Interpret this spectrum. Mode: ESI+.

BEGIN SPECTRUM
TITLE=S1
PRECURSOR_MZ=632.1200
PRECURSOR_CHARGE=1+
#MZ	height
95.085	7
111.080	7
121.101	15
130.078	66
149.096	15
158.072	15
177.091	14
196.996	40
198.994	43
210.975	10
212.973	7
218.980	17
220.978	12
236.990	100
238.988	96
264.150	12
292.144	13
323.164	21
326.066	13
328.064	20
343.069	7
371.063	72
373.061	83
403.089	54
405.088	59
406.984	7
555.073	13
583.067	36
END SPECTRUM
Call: Low-mass fragments fit 149.096 C10H13O+, 111.080 C7H11O+, 95.085 C7H11+. No formula scored well. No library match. Eluted at 11.5 min.
